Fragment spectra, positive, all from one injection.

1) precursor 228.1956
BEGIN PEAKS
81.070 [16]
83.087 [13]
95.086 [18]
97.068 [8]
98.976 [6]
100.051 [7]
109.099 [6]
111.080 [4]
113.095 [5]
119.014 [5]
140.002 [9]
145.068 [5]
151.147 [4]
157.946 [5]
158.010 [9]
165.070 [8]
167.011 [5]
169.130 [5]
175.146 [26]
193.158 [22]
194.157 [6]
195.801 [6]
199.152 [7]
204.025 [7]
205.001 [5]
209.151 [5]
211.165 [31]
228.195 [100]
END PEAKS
The ion is C13H26NO2+. Retention time: 5.3 min.

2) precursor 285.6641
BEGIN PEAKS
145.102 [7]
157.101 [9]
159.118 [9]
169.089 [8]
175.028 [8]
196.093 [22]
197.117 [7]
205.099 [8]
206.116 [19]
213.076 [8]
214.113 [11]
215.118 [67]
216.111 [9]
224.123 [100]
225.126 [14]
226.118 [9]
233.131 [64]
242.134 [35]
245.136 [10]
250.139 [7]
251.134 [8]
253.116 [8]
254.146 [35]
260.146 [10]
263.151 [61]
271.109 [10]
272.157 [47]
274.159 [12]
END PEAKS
Unknown. Retention time: 5.3 min.

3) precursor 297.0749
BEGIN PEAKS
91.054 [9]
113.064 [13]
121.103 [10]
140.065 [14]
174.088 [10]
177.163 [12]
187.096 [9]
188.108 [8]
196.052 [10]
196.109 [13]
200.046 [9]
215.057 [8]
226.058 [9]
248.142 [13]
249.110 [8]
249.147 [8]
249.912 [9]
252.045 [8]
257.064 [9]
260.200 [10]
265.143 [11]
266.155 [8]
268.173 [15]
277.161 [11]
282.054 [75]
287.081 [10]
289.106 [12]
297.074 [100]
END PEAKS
Tentative composition C17H13O5+. Retention time: 5.6 min.

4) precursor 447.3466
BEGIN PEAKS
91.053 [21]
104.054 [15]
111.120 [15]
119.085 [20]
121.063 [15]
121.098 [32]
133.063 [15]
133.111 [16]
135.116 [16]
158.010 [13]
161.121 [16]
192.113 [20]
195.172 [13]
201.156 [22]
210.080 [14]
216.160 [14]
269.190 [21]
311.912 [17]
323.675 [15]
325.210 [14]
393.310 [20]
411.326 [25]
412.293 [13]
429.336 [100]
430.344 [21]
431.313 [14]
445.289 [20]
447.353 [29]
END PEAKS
The ion is C28H47O4+. Some main peaks are unassigned, so the spectrum may be mixed. Retention time: 5.8 min.

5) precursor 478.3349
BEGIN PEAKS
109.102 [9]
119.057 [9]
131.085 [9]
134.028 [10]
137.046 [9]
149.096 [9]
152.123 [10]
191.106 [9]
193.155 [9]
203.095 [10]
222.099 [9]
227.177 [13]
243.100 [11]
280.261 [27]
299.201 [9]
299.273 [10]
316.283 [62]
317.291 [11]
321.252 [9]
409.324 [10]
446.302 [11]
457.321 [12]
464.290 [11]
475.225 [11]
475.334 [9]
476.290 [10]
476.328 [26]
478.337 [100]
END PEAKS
Mass differences fit C6H10O5 to 316.283. Low-mass fragments fit 149.096 C10H13O+, 131.085 C10H11+, 109.102 C8H13+. Retention time: 5.8 min.

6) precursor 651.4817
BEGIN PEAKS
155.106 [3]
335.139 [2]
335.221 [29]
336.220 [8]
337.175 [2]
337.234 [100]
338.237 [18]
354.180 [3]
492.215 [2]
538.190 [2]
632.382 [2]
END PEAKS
Tentative composition C36H68NaO8+. Another ion of the same compound would help confirm this. Confidence 0.83. Retention time: 6.2 min.

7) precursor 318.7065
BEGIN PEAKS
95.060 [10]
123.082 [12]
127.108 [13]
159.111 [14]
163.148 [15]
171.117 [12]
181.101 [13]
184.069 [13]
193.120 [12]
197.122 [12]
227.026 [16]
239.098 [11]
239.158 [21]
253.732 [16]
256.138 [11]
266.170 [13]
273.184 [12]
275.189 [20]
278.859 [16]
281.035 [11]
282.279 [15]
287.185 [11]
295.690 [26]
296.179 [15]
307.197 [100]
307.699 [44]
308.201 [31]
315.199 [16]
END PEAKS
Low-mass fragments fit 95.060 C5H7N2+. Retention time: 6.5 min.

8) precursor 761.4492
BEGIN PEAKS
127.038 [25] = C6H7O3+
141.018 [25] = C6H5O4+
145.049 [35] = C6H9O4+
149.132 [9] = C11H17+
163.142 [8]
173.127 [9]
175.146 [9]
177.162 [15]
189.165 [15]
201.162 [18] = C15H21+
203.182 [18]
205.195 [8] = C15H25+
215.179 [8] = C16H23+
217.194 [16] = C16H25+
229.197 [16]
405.350 [37] = C30H45+
423.363 [100] = C30H47O+
424.364 [32]
425.374 [9] = C30H49O+
439.358 [16] = C30H47O2+
567.403 [23] = C36H55O5+
568.410 [14] = C36H56O5+•
581.381 [9] = C36H53O6+
599.387 [20]
617.402 [14] = C36H57O8+
618.413 [11] = C36H58O8+•
743.434 [8] = C42H63O11+ loss of H2O
759.356 [9]
END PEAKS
Tentative composition C42H65O12+. Confidence 0.61. Retention time: 7.1 min.
Candidates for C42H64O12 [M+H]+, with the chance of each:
CC1=C(O)C(=O)CC(OC2CC(C)(C)CC3C4=CCC5C6(C)CCC(OC7OC(C(=O)O)C(O)C(O)C7O)C(C)(CO)C6CCC5(C)C4(C)CCC23C)O1 38%
something else 62%

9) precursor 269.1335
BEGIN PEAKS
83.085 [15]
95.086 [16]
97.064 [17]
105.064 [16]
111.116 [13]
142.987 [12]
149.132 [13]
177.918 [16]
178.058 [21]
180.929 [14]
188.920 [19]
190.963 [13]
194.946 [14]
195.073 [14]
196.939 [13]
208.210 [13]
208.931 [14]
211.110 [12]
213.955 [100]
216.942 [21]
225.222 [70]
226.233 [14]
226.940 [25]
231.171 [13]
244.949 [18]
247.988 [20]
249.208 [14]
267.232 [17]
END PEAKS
Low-mass fragments fit 111.116 C8H15+, 95.086 C7H11+, 83.085 C6H11+. Retention time: 7.1 min.

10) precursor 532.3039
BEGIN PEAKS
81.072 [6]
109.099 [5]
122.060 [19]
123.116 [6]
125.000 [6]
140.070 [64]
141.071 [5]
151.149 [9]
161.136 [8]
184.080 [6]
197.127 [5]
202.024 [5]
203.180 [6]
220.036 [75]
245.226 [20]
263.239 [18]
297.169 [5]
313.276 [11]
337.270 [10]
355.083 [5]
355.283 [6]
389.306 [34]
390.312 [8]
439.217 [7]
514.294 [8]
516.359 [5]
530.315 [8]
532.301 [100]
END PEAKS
Ranked ion formulas (unconfirmed): C26H47NO8P+, score 0.76; C25H46N3O7S+, score 0.24. Top candidate: [M+H]+ of C26H46NO8P. Assuming C26H47NO8P+: fragment formulas: 514.294 C26H45NO7P+, 389.306 C25H41O3+, 355.283 C21H39O4+, 297.169 C16H25O5+, 245.226 C18H29+, 220.036 C7H11NO5P+, 203.180 C15H23+, 151.149 C11H19+, 140.070 C7H10NO2+, 125.000 C2H6O4P+, 123.116 C9H15+, 122.060 C7H8NO+. Mass differences fit H2O to 514.294. Retention time: 7.7 min.

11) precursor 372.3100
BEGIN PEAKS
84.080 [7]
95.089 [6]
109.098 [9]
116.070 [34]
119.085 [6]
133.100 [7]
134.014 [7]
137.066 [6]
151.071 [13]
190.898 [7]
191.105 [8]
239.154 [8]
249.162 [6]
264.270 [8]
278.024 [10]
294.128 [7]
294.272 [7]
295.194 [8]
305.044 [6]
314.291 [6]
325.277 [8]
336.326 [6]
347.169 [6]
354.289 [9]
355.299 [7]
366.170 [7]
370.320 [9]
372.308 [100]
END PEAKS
Tentative composition C21H42NO4+. Retention time: 7.9 min.

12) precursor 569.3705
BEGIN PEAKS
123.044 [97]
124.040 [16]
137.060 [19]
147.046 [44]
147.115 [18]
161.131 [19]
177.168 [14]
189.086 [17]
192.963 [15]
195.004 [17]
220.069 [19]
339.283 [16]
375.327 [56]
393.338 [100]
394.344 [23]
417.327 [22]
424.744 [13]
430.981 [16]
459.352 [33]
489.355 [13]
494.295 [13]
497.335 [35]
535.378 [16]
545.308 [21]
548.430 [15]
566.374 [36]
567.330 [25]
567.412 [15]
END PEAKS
Mass differences fit C6H8O6 to 393.338. Low-mass fragments fit 124.040 C6H6NO2+. Retention time: 8.2 min.

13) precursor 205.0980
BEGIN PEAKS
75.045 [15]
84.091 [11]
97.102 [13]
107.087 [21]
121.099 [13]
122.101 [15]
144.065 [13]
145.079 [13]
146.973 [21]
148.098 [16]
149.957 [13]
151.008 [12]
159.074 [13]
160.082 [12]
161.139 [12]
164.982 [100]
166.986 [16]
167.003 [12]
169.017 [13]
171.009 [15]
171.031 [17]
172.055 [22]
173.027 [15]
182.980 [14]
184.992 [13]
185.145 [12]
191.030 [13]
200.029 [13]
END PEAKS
Low-mass fragments fit 97.102 C7H13+, 75.045 C3H7O2+. Retention time: 8.5 min.

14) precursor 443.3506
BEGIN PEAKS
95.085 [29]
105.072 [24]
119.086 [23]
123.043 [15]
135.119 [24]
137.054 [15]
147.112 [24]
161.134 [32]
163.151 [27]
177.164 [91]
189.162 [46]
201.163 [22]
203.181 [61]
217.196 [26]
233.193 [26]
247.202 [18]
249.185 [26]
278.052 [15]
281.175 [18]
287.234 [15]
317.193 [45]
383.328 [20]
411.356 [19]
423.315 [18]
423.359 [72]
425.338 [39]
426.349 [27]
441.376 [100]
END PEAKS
The ion is C29H47O3+. Some main peaks are unassigned, so the spectrum may be mixed. Retention time: 8.8 min.

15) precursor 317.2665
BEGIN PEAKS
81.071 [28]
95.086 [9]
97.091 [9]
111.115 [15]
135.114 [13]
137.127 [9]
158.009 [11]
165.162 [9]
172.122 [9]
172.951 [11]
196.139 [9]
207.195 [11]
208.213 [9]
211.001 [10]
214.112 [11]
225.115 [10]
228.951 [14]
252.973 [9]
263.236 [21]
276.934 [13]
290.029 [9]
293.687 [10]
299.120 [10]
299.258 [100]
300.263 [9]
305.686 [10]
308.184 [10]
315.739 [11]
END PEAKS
Tentative composition C18H37O4+. Retention time: 8.8 min.

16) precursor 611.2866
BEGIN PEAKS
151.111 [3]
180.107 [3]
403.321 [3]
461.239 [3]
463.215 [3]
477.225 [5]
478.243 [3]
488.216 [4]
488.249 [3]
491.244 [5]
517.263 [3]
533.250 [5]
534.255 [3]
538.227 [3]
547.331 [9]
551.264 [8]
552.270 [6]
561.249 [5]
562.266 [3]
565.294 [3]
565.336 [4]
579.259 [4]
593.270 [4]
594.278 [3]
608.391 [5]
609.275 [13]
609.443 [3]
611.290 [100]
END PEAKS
Tentative composition C35H39N4O6+. Retention time: 8.9 min.

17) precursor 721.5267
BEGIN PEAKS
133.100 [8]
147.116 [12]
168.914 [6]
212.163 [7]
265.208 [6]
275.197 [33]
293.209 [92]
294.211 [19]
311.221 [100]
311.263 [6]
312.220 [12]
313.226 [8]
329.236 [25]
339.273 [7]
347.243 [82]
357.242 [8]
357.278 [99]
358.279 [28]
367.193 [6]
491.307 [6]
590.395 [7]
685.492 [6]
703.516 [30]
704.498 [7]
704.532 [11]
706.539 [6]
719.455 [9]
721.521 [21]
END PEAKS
Mass differences fit H2O to 703.516. Retention time: 9.0 min.

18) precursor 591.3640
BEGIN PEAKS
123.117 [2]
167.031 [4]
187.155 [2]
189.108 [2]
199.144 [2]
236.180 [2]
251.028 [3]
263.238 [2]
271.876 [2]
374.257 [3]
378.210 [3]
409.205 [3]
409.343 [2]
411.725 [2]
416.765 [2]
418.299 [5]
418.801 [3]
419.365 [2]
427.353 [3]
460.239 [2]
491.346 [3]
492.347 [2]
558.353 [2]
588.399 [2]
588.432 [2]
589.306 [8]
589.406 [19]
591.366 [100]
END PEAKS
Tentative composition C35H52NaO6+. Another ion of the same compound would help confirm this. Retention time: 9.2 min.

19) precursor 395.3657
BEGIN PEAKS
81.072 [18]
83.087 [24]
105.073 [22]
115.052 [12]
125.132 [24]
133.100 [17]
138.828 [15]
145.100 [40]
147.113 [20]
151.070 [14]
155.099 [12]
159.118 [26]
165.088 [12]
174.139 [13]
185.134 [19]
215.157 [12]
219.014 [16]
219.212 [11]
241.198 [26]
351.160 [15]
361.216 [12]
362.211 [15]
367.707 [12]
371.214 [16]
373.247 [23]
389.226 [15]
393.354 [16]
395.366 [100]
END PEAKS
Low-mass fragments fit 125.132 C9H17+. Retention time: 9.4 min.

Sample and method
Species: Mus musculus
Acquired on: maXis
Preparation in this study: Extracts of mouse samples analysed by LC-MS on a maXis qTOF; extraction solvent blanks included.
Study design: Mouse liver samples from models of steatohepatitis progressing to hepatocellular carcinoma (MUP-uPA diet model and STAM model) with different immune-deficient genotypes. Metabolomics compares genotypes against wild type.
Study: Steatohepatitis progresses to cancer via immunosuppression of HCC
